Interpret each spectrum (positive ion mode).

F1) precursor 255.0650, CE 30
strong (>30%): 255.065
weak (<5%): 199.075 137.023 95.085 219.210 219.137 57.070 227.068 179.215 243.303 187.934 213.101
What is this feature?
[M+H]+ of C15H10O4; best candidate, uncertain: Daidzein, O=c1c(-c2ccc(O)cc2)coc2cc(O)ccc12. Eluted at 681 s.

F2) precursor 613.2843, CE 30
strong (>30%): 86.097 [C5H12N+] 157.134 [C8H17N2O+] 242.150 185.129 [C9H17N2O2+]
medium (5-30%): 72.081 [C4H10N+] 70.065 [C4H8N+] 227.103 [C10H15N2O4+] 327.239 355.233 [C16H35O8+] 454.301 199.108 [C9H15N2O3+] 143.118 [C7H15N2O+] 158.137 171.113 [C8H15N2O2+] 270.181 204.135 341.222 243.154 87.100 84.081 [C5H10N+] 455.305 [C22H47O7S+] 328.242 318.177 480.275 186.133 356.237 129.103 [C6H13N2O+] 342.224 301.150 [C11H25O9+] 185.165 [C10H21N2O+]
weak (<5%): 383.266 426.309 228.106 271.185 427.311 284.197
Annotation?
[M+NH4]+ of C26H45NO10S2; a weak lead is 3-Sulfocholyltaurine, CC(CCC(=O)NCCS(=O)(=O)O)C1CCC2C3C(O)CC4CC(OS(=O)(=O)O)CCC4(C)C3CC(O)C12C or something close to it. Class: Steroids and steroid derivatives. A better scan would help confirm this. Estimated probability 0.52. The spectrum may be mixed. Eluted at 680 s.
Ranked candidates for C26H45NO10S2 [M+NH4]+: 0.13 3-Sulfocholyltaurine, CC(CCC(=O)NCCS(=O)(=O)O)C1CCC2C3C(O)CC4CC(OS(=O)(=O)O)CCC4(C)C3CC(O)C12C | 0.06 CC(CCC(=O)NCCS(=O)(=O)O)C1CCC2C3C(OS(=O)(=O)O)CC4CC(O)CCC4(C)C3CC(O)C12C | 0.04 CC(CCC(=O)NCCS(=O)(=O)O)C1CCC2C3C(OS(=O)(=O)O)C(O)C4CC(O)CCC4(C)C3CCC12C | 0.77 none of these

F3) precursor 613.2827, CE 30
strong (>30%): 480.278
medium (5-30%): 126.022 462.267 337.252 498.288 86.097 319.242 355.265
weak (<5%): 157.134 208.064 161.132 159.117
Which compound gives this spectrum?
Composition C26H49N2O10S2+; not identified further. Eluted at 676 s.

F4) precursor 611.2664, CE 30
strong (>30%): 478.263 514.283 [C26H44NO7S+ loss of H3NO3S] 335.236 460.251 [C23H40O7S+•]
medium (5-30%): 496.273 208.064 [C7H14NO4S+] 126.022 [C2H8NO3S+] 531.311 [C26H47N2O7S+ loss of SO3] 86.097 [C5H12N+] 317.226 353.247 70.065 [C4H8N+] 72.081 [C4H10N+] 227.143 [C16H19O+] 253.159 [C18H21O+] 235.149 [C18H19+]
weak (<5%): 120.081 [C8H10N+] 293.227 293.190 460.323
What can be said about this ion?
C26H47N2O10S2+; most likely C26H43NO10S2 as [M+NH4]+. No structure assigned. Estimated probability 0.77. Eluted at 676 s.
Ranked candidates for C26H43NO10S2 [M+NH4]+: 0.11 CC(CCC(=O)NCCS(=O)(=O)O)C1CCC2C3C(=O)CC4CC(OS(=O)(=O)O)CCC4(C)C3CC(O)C12C (in silico) | 0.03 CC(CCC(=O)NCCS(=O)(=O)O)C1CCC2C3C(O)CC4CC(=O)CCC4(C)C3CC(OS(=O)(=O)O)C12C (in silico) | 0.86 none of these

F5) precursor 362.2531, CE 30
strong (>30%): 291.195 [C18H27O3+ loss of H9NO3] 107.967 309.206 [C18H29O4+ loss of 2 H2O + NH3] 81.070 [C6H9+]
medium (5-30%): 334.260 69.070 [C5H9+] 214.177 201.126
Best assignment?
C18H36NO6+; most likely C18H32O6 as [M+NH4]+. No structure assigned. A better scan would help confirm this. Estimated probability 0.90. Eluted at 680 s.
Ranked candidates for C18H32O6 [M+NH4]+: 0.06 delta14-9-PhytoF, CCC(O)C=CC(O)C1CC(O)C(CCCCCCCC(=O)O)O1 | 0.05 delta14-10-PhytoF, CCC(O)C=CC1OC(C(O)CCCCCCCC(=O)O)CC1O | 0.89 none of these

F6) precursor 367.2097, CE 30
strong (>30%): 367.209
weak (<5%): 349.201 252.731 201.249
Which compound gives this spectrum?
Ion formula probably C18H32NaO6+. A better scan would help confirm this. Eluted at 678 s.

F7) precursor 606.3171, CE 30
strong (>30%): 206.118 [C12H16NO2+] 424.259 [C25H34N3O3+] 606.319 [precursor] 277.191 [C16H25N2O2+]
medium (5-30%): 86.097 [C5H12N+] 72.081 [C4H10N+] 70.065 [C4H8N+] 442.270 [C25H36N3O4+] 440.255 [C25H34N3O4+] 129.102 [C6H13N2O+] 84.081 [C5H10N+] 222.113 [C12H16NO3+] 458.267 [C27H38O6+•] 107.049 [C7H7O+] 441.240 [C25H33N2O5+] 293.184 220.135 120.080 [C8H10N+] 227.177 457.936 136.077 133.087 205.134 [C12H17N2O+] 566.212
weak (<5%): 96.037 184.949
What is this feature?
Ion formula probably C34H44N3O7+. Estimated probability 0.62. Eluted at 674 s.
Ranked candidates for C34H43N3O7 [M+H]+: 0.06 O=C(CCc1ccc(O)cc1)NCCCCN(CCCNC(=O)CCc1ccc(O)cc1)C(=O)CCc1ccc(O)c(O)c1 (in silico) | 0.04 O=C(CCc1ccc(O)c(O)c1)NCCCCN(CCCNC(=O)CCc1ccc(O)cc1)C(=O)CCc1ccc(O)cc1 (in silico) | 0.90 none of these

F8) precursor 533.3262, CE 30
strong (>30%): 480.280 [C26H42NO5S+ loss of 2 H2O + NH3] 462.266 126.022 [C2H8NO3S+]
medium (5-30%): 86.097 [C5H12N+] 70.065 [C4H8N+] 337.251 [C16H37N2O3S+] 498.283 208.064 [C7H14NO4S+] 107.967 461.255 161.132 [C12H17+] 244.840 82.947
Annotation?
[M+NH4]+ of C26H45NO7S; a weak lead is taurohyocholic acid, CC(CCC(=O)NCCS(=O)(=O)O)C1CCC2C3C(O)C(O)C4CC(O)CCC4(C)C3CCC12C or something close to it. Class: Steroids and steroid derivatives. Estimated probability 0.63. Eluted at 684 s.
Ranked candidates for C26H45NO7S [M+NH4]+: 0.13 taurohyocholic acid, CC(CCC(=O)NCCS(=O)(=O)O)C1CCC2C3C(O)C(O)C4CC(O)CCC4(C)C3CCC12C | 0.09 CC(CCC(=O)NCCS(=O)(=O)O)C1CCC2C3(O)CCC4CC(O)CCC4(C)C3CC(O)C12C | 0.78 none of these

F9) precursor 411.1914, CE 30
strong (>30%): 177.055 [C10H9O3+ feruloyl acylium] 235.144 [C13H19N2O2+ (*NCCCCNC(=O)C=Cc1ccc(O)cc1)] 147.044 [C9H7O2+ coumaroyl acylium] 265.155 [C14H21N2O3+]
medium (5-30%): 145.029 [C9H5O2+] 411.189 [precursor]
weak (<5%): 218.118 [C13H16NO2+ (*CCCCNC(=O)C=Cc1ccc(O)cc1)] 261.124 [C14H17N2O3+]
Which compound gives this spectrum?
[M+H]+ of C23H26N2O5, probably COc1cc(C=CC(=O)NCCCCNC(=O)C=Cc2ccc(O)cc2)ccc1O. Class: Cinnamic acids and derivatives. Estimated probability 0.73. Eluted at 674 s.
Ranked candidates for C23H26N2O5 [M+H]+: 0.73 COc1cc(C=CC(=O)NCCCCNC(=O)C=Cc2ccc(O)cc2)ccc1O | 0.04 Coumaroyl feruloylputrescine, COc1cc(C=CC(=O)N(CCCCN)C(=O)C=Cc2ccc(O)cc2)ccc1O | 0.23 none of these

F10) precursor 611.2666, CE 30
strong (>30%): 478.262 514.283 [C26H44NO7S+ loss of H3NO3S] 335.237 460.252 496.273
medium (5-30%): 531.311 [C26H47N2O7S+ loss of SO3] 126.022 [C2H8NO3S+] 317.226 208.064 [C7H14NO4S+] 353.248 227.143 [C16H19O+] 253.159 235.148
Which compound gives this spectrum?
C26H47N2O10S2+; most likely C26H43NO10S2 as [M+NH4]+. No structure assigned. Estimated probability 0.83. Eluted at 672 s.
Ranked candidates for C26H43NO10S2 [M+NH4]+: 0.06 CC(CCC(=O)NCCS(=O)(=O)O)C1CCC2C3C(=O)CC4CC(OS(=O)(=O)O)CCC4(C)C3CC(O)C12C (in silico) | 0.04 CC(CCC(=O)NCCS(=O)(=O)O)C1CCC2C3C(OS(=O)(=O)O)CC4CC(=O)CCC4(C)C3CC(O)C12C (in silico) | 0.90 none of these

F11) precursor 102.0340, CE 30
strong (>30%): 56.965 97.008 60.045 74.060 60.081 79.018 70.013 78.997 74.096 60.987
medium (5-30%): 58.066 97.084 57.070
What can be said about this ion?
No formula scored well. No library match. The spectrum may be mixed. Eluted at 683 s.

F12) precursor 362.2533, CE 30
strong (>30%): 277.047 309.206 [C18H29O4+ loss of 2 H2O + NH3] 291.196 [C18H27O3+ loss of H9NO3] 107.967
medium (5-30%): 273.184 81.070 [C6H9+] 137.096 [C9H13O+] 173.117 [C9H17O3+] 155.107 [C9H15O2+] 97.065 [C6H9O+] 69.070 [C5H9+] 123.081 [C8H11O+] 109.101 [C8H13+] 79.054 [C6H7+] 109.065 [C7H9O+] 93.070 [C7H9+] 147.116 [C11H15+] 159.117 [C12H15+] 121.101 [C9H13+] 125.096 [C8H13O+] 55.055 [C4H7+] 263.201 [C17H27O2+ loss of CH9NO4] 149.096 [C10H13O+]
What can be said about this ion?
C18H36NO6+; most likely C18H32O6 as [M+NH4]+. No structure assigned. Estimated probability 0.93. Eluted at 666 s.

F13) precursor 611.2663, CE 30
strong (>30%): 478.262 514.285 [C26H44NO7S+ loss of H3NO3S] 335.236 [C16H35N2O3S+] 460.249 [C23H40O7S+•] 86.097 [C5H12N+] 531.308
medium (5-30%): 496.273 317.226 70.065 [C4H8N+] 126.022 [C2H8NO3S+] 72.081 [C4H10N+] 208.206 [C14H26N+] 208.064 [C7H14NO4S+] 227.142 129.102 [C6H13N2O+] 208.183 593.324 353.246 120.081 [C8H10N+] 84.081 [C5H10N+] 253.157 [C10H25N2O3S+] 147.145 132.100 475.213 [C18H39N2O8S2+] 164.935 80.099
Best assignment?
C26H47N2O10S2+; most likely C26H43NO10S2 as [M+NH4]+. No structure assigned. Estimated probability 0.75. Eluted at 681 s.
Ranked candidates for C26H43NO10S2 [M+NH4]+: 0.11 CC(CCC(=O)NCCS(=O)(=O)O)C1CCC2C3C(=O)CC4CC(OS(=O)(=O)O)CCC4(C)C3CC(O)C12C (in silico) | 0.03 CC(CCC(=O)NCCS(=O)(=O)O)C1CCC2C3C(O)CC4CC(=O)CCC4(C)C3CC(OS(=O)(=O)O)C12C (in silico) | 0.86 none of these

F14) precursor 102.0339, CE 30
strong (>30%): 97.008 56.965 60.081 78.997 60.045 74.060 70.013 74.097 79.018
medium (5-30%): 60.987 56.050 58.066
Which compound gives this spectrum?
No formula scored well. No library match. The spectrum may be mixed. Eluted at 671 s.

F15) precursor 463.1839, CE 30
strong (>30%): 463.184 [precursor]
medium (5-30%): 86.097 [C5H12N+]
weak (<5%): 120.081 [C8H10N+] 336.239 70.065 [C4H8N+] 79.996 120.891 132.915 114.998
What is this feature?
[M+Na]+ of C24H28N2O6, probably Diferuloyl putrescine, COc1cc(C=CC(=O)NCCCCNC(=O)C=Cc2ccc(O)c(OC)c2)ccc1O. Class: Cinnamic acids and derivatives. Another ion of the same compound would help confirm this. Estimated probability 0.89. Eluted at 667 s.

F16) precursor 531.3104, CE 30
strong (>30%): 478.262 [C26H40NO5S+ loss of 2 H2O + NH3] 335.237 460.251 [C26H38NO4S+ loss of H9NO3] 514.282
medium (5-30%): 126.022 [C2H8NO3S+] 496.275 [C26H42NO6S+ loss of H2O + NH3] 317.227 353.247 [C16H37N2O4S+] 227.143 [C16H19O+] 86.097 [C5H12N+] 208.063 [C7H14NO4S+] 253.158 235.148 531.315 [precursor] 267.174
weak (<5%): 408.224 84.082 209.134 [C16H17+] 70.065 [C4H8N+]
Identity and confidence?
C26H47N2O7S+; most likely C26H43NO7S as [M+NH4]+. No structure assigned. Class: Steroids and steroid derivatives. Estimated probability 0.97. Eluted at 673 s.
Ranked candidates for C26H43NO7S [M+NH4]+: 0.30 7-oxo-taurodeoxycholate, CC(CCC(=O)NCCS(=O)(=O)O)C1CCC2C3C(=O)CC4CC(O)CCC4(C)C3CC(O)C12C | 0.70 none of these

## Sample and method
Acquired on: Thermo Q Exactive Orbitrap
Preparation in this study: Intestinal contents lysed in acetonitrile/methanol/ammonium bicarbonate, proteins precipitated with methanol, dried and reconstituted; RPLC positive mode on Hypersil Gold C18, Q Exactive HF Orbitrap, 30 min gradient.
Run type: pooled QC
Sample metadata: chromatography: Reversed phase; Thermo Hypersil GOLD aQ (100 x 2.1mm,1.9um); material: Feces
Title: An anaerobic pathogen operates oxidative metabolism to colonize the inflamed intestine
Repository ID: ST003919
